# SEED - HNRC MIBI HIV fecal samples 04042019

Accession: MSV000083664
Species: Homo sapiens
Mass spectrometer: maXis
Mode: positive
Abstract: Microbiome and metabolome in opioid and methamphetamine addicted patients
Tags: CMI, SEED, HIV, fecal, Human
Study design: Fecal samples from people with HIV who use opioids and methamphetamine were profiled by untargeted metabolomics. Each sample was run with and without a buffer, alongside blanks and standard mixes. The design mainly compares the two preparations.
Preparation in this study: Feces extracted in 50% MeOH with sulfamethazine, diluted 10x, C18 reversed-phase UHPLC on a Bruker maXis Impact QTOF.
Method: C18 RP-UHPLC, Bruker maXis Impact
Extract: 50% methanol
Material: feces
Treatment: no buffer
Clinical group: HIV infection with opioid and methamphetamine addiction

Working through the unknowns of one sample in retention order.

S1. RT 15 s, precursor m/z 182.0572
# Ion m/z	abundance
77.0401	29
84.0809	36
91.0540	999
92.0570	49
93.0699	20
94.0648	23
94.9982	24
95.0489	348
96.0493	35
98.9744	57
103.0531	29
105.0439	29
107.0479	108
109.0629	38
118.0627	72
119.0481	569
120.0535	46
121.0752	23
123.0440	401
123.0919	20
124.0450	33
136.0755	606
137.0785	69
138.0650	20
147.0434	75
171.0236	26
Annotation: By mass alone: 123.0440 C7H7O2+, 91.0540 C7H7+.

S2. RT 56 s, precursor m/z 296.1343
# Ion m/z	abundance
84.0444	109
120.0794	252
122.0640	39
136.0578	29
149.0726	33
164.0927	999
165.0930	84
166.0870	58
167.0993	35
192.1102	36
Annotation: Precursor loses C5H8O4 to 164.0927. By mass alone: 164.0927 C7H10N5+, 84.0444 C4H6NO+. Ranked ion formulas (unconfirmed): C12H18N5O4+ 0.21.

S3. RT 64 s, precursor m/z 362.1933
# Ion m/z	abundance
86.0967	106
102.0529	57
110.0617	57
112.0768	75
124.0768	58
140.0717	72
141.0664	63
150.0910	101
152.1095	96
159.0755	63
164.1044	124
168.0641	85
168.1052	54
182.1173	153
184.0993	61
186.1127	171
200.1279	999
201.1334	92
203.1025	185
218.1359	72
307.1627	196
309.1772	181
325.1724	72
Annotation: By mass alone: 159.0755 C6H11N2O3+, 150.0910 C9H12NO+, 86.0967 C5H12N+.

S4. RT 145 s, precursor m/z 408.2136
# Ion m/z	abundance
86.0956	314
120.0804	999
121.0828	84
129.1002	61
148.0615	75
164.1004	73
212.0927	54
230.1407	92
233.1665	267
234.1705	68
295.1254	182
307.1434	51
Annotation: By mass alone: 148.0615 C6H6N5+, 120.0804 C8H10N+, 86.0956 C5H12N+.

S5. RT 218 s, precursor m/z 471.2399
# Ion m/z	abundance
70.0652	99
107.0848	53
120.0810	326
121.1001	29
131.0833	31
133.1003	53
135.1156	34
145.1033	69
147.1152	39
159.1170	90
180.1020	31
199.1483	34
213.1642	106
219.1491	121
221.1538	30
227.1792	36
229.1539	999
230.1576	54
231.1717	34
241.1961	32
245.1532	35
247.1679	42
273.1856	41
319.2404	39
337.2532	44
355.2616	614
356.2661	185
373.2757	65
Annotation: By mass alone: 159.1170 C12H15+, 133.1003 C10H13+, 120.0810 C8H10N+, 107.0848 C8H11+, 70.0652 C4H8N+.

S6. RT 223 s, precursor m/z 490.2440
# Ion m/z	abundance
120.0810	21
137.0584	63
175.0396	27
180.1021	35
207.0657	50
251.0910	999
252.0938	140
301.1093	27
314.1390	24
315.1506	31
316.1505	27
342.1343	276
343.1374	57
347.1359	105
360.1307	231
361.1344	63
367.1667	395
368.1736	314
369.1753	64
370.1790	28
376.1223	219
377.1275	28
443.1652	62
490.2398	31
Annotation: Best ion formula, uncertain: C27H32N5O4+. (p = 0.52).
Annotated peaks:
- 490.2398 = C27H32N5O4+ (precursor)
- 368.1736 = C24H22N3O+
- 347.1359 = C19H17N5O2+•
- 342.1343 = C20H16N5O+
- 251.0910 = C14H11N4O+
- 207.0657 = C12H7N4+
- 137.0584 = C8H9O2+

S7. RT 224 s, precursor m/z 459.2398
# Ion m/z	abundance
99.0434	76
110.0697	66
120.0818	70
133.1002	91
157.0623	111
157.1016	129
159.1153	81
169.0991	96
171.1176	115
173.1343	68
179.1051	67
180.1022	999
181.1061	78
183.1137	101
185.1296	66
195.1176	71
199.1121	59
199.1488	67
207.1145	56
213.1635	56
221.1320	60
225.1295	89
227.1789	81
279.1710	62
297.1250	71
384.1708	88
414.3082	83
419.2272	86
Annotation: By mass alone: 133.1002 C10H13+.

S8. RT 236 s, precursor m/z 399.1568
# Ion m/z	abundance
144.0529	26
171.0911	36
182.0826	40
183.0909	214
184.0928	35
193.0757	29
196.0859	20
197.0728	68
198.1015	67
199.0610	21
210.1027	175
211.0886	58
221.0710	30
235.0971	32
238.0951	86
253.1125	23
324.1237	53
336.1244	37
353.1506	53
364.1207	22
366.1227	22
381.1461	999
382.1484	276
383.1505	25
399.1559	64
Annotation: Likely formula C22H18N6O2 ([M+H]+, ion C22H19N6O2+). (p = 0.89).
Annotated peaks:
- 399.1559 = C22H19N6O2+ (precursor)
- 381.1461 = C22H17N6O+ (loss of H2O)
- 353.1506 = C21H17N6+ (loss of CH2O2)
- 324.1237 = C20H14N5+ (loss of C2H5NO2)
- 210.1027 = C13H12N3+
- 198.1015 = C12H12N3+
- 183.0909 = C12H11N2+
Structure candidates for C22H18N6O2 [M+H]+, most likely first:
- Cc1cc(C=CC#N)cc(CO)c1Nc1nc(Nc2ccc(C#N)cc2)ncc1O (in silico), p=0.16
- Cc1cc(C=CC#N)cc(CO)c1N=c1ccn(O)c(Nc2ccc(C#N)cc2)n1 (in silico), p=0.03
- something else, p=0.81

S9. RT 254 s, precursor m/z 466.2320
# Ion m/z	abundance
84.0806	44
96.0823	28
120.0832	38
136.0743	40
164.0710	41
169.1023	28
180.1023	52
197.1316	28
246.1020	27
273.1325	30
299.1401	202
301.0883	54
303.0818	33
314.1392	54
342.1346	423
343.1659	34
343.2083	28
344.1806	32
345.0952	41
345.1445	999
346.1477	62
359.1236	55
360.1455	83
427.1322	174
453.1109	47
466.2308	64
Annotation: Best ion formula, uncertain: C26H32N3O5+. Possibly formed in the source. (p = 0.68).
Annotated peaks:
- 466.2308 = C26H32N3O5+ (precursor)
- 345.1445 = C18H21N2O5+
- 299.1401 = C20H17N3+•
- 180.1023 = C10H14NO2+
- 164.0710 = C9H10NO2+
- 136.0743 = C8H10NO+
- 84.0806 = C5H10N+

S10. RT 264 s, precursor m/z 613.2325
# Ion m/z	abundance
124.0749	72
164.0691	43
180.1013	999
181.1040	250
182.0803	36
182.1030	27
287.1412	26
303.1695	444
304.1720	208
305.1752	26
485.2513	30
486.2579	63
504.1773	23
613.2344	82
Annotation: Likely formula C33H35FN2O7 ([M+Na]+, ion C33H35FN2NaO7+). This ion alone may not settle the call. (p = 0.87).
Annotated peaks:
- 613.2344 = C33H35FN2NaO7+ (precursor)
- 180.1013 = C10H14NO2+
- 124.0749 = C7H10NO+

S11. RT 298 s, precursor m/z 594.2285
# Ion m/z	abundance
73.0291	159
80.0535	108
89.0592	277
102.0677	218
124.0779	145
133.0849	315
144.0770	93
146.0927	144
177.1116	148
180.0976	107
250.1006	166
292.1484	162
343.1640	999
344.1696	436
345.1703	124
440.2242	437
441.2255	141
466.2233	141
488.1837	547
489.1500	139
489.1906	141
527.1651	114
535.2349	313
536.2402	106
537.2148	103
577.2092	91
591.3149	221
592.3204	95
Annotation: By mass alone: 89.0592 C4H9O2+.

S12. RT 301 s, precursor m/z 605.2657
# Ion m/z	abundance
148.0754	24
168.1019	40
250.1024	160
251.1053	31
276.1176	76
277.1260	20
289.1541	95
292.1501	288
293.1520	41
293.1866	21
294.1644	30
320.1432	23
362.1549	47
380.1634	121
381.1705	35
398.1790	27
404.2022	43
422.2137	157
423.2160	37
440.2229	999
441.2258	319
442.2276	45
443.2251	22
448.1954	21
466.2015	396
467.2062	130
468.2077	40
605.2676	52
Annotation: [M+H]+ of C34H37FN2O7; a weak lead is COc1cc(O)ccc1NC(=O)c1c(-c2ccccc2)c(-c2ccc(F)cc2)n(CCC(O)CC(O)CC(=O)O)c1C(C)C or something close to it. Likely class: Pyrroles. (p = 0.52).
Annotated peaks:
- 605.2676 = C34H38FN2O7+ (precursor)
- 440.2229 = C26H31FNO4+
- 422.2137 = C29H27FN2+•
- 404.2022 = C26H27FNO2+
- 362.1549 = C23H21FNO2+
- 276.1176 = C19H15FN+
- 250.1024 = C17H13FN+
Structure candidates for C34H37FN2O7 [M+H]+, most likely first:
- COc1cc(O)ccc1NC(=O)c1c(-c2ccccc2)c(-c2ccc(F)cc2)n(CCC(O)CC(O)CC(=O)O)c1C(C)C, p=0.17
- COc1ccc(NC(=O)c2c(-c3ccccc3)c(-c3ccc(F)cc3)n(CCC(O)CC(O)CC(=O)O)c2C(C)C)c(O)c1 (in silico), p=0.04
- CC(C)c1c(C(=O)Nc2ccc(CO)c(O)c2)c(-c2ccccc2)c(-c2ccc(F)cc2)n1CCC(O)CC(O)CC(=O)O (in silico), p=0.03
- something else, p=0.76

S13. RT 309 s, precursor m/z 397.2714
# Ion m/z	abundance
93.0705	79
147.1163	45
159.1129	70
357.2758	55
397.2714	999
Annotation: Best ion formula, uncertain: C24H38NaO3+. This scan alone may not settle the call. (p = 0.83).
Annotated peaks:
- 397.2714 = C24H38NaO3+ (precursor)
- 147.1163 = C11H15+
- 93.0705 = C7H9+

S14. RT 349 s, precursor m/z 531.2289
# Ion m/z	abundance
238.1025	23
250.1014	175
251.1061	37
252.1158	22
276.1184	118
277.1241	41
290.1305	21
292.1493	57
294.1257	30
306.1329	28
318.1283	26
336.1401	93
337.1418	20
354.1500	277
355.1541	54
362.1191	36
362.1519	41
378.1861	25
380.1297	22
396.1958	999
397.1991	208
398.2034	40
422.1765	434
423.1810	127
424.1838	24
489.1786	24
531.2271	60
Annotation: Best ion formula, uncertain: C31H32FN2O5+. (p = 0.58).
Annotated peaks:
- 531.2271 = C31H32FN2O5+ (precursor)
- 422.1765 = C25H25FNO4+
- 362.1519 = C26H20NO+
- 354.1500 = C21H21FNO3+
- 292.1493 = C20H19FN+
- 276.1184 = C19H15FN+
- 250.1014 = C17H13FN+

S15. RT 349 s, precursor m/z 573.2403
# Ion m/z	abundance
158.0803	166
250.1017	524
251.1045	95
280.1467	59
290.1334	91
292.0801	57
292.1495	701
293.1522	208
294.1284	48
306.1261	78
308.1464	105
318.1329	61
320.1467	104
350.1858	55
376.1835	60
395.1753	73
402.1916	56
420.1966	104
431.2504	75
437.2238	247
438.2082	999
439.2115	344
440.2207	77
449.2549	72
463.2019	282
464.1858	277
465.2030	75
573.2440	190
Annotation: Likely formula C33H33FN2O6 ([M+H]+, ion C33H34FN2O6+). This scan alone may not settle the call. (p = 0.88).
Annotated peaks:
- 573.2440 = C33H34FN2O6+ (precursor)
- 465.2030 = C31H29O4+
- 437.2238 = C26H30FN2O3+
- 420.1966 = C26H27FNO3+
- 402.1916 = C22H28NO6+
- 306.1261 = C23H16N+
- 294.1284 = C19H17FNO+
- 292.1495 = C20H19FN+
- 292.0801 = C14H14NO6+
- 290.1334 = C20H17FN+
- 250.1017 = C17H13FN+
- 158.0803 = C7H12NO3+

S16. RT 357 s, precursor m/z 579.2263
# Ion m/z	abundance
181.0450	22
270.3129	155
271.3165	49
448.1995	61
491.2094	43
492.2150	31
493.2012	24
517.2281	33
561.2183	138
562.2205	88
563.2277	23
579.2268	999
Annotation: The ion is C33H33FN2NaO5+. This ion alone may not settle the call.

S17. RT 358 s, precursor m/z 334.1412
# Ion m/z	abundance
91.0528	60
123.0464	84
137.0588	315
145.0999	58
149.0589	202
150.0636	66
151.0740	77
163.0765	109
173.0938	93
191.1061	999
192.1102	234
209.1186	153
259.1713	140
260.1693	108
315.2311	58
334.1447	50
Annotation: [M+Na]+ of C19H21NO3; best candidate, uncertain: Piperettine, O=C(C=CC=CC=Cc1ccc2c(c1)OCO2)N1CCCCC1. Likely class: Benzodioxoles. This ion alone may not settle the call. (p = 0.65).
Annotated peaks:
- 209.1186 = C15H15N+•
- 191.1061 = C12H15O2+
- 173.0938 = C10H14NaO+
- 151.0740 = C9H11O2+
- 149.0589 = C9H9O2+
- 145.0999 = C11H13+
- 137.0588 = C8H9O2+

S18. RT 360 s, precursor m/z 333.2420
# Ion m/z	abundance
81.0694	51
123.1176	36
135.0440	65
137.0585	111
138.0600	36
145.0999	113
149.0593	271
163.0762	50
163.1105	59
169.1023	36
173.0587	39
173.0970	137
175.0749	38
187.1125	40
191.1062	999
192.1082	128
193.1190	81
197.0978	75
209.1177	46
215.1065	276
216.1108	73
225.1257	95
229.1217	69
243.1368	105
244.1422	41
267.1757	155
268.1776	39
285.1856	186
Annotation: Best ion formula, uncertain: C21H33O3+. This scan alone may not settle the call. (p = 0.89).
Annotated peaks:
- 191.1062 = C12H15O2+
- 163.1105 = C11H15O+
- 149.0593 = C9H9O2+
- 145.0999 = C11H13+
- 137.0585 = C8H9O2+
- 135.0440 = C8H7O2+
- 81.0694 = C6H9+

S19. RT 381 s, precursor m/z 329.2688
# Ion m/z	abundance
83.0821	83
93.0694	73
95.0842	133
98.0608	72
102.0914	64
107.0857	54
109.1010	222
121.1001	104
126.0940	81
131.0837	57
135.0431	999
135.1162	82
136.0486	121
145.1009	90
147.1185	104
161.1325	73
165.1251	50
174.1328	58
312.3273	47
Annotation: By mass alone: 121.1001 C9H13+, 109.1010 C8H13+, 107.0857 C8H11+, 102.0914 C5H12NO+, 93.0694 C7H9+.

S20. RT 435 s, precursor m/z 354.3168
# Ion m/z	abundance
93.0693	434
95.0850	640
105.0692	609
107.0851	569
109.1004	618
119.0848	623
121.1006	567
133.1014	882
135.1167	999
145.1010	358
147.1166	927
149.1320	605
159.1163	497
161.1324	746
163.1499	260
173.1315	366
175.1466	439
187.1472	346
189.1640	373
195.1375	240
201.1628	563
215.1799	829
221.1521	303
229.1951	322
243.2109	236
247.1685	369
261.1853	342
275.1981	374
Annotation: By mass alone: 161.1324 C12H17+, 159.1163 C12H15+, 149.1320 C11H17+, 147.1166 C11H15+, 145.1010 C11H13+, 135.1167 C10H15+, 133.1014 C10H13+, 121.1006 C9H13+, 119.0848 C9H11+, 109.1004 C8H13+, 107.0851 C8H11+, 105.0692 C8H9+, 95.0850 C7H11+, 93.0693 C7H9+.
